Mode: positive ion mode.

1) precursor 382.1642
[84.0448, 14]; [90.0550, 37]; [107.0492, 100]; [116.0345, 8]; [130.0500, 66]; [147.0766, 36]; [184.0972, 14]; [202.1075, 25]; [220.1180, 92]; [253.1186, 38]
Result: Ion formula probably C17H24N3O7+. Retention 0.6 min.
Peak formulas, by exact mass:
m/z 253.1186 C12H17N2O4+ (loss of C5H7NO3)
m/z 220.1180 C9H18NO5+ (loss of C8H6N2O2)
m/z 202.1075 C9H16NO4+ (loss of C8H8N2O3)
m/z 184.0972 C9H14NO3+ (loss of C8H10N2O4)
m/z 147.0766 C5H11N2O3+
m/z 130.0500 C5H8NO3+
m/z 116.0345 C4H6NO3+
m/z 107.0492 C7H7O+
m/z 90.0550 C3H8NO2+
m/z 84.0448 C4H6NO+

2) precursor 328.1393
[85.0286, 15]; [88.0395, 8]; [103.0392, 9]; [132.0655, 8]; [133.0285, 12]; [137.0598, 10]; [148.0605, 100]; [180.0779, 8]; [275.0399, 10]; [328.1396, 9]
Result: Ion formula probably C15H22NO7+. This scan alone may not settle the call. Retention 0.5 min.
Peak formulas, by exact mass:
m/z 328.1396 C15H22NO7+ (precursor)
m/z 148.0605 C5H10NO4+ (loss of C10H12O3)
m/z 137.0598 C8H9O2+ (loss of C7H13NO5)
m/z 133.0285 C8H5O2+ (loss of C7H17NO5)
m/z 132.0655 C5H10NO3+ (loss of C10H12O4)
m/z 103.0392 C4H7O3+
m/z 88.0395 C3H6NO2+
m/z 85.0286 C4H5O2+

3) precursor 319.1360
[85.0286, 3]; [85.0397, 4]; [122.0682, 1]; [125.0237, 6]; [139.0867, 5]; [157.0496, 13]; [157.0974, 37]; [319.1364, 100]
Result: Ion formula probably C12H24NaO8+. Another ion of the same compound would help confirm this. Retention 0.6 min.

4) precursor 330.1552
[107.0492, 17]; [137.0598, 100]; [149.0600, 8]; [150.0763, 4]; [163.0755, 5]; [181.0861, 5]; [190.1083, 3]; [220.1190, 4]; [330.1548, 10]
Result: Tentative formulas, best first: C15H24NO7+ (score 0.87, explains 83%). If C15H24NO7+: fragment formulas: 181.0861 C10H13O3+, 163.0755 C10H11O2+, 150.0763 C5H12NO4+, 149.0600 C9H9O2+, 137.0598 C8H9O2+, 107.0492 C7H7O+. Retention 0.6 min.

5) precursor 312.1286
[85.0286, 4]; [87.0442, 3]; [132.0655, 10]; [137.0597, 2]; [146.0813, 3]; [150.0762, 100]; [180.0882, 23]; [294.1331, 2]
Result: Precursor loses C6H10O5 to 150.0762, C6H12O6 to 132.0655. By mass alone: 150.0762 C5H12NO4+, 132.0655 C5H10NO3+. Tentative formulas, best first: C11H22NO9+ (score 0.33, explains 76%). Retention 0.6 min.

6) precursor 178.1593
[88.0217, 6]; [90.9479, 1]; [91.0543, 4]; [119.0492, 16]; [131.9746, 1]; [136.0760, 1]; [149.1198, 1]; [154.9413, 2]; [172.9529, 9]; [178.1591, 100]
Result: By mass alone: 91.0543 C7H7+. Retention 1.4 min.

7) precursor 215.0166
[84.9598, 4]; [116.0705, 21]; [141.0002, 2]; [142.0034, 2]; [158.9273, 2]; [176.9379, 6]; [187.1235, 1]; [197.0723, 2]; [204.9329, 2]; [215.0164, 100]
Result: The ion is C6H8NaO7+. Another ion of the same compound would help confirm this. Retention 0.6 min.

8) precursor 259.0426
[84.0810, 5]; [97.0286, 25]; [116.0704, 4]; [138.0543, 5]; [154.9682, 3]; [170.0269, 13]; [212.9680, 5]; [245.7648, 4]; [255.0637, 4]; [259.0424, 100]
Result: By mass alone: 97.0286 C5H5O2+. Retention 0.6 min.

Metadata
Sample origin: Cucumis melo
Instrument: q-exactive
Treatment: untreated seeds (control)
Material: stem
Time: 45 days plant
Project: Bacterized plants 2 - control and 3610
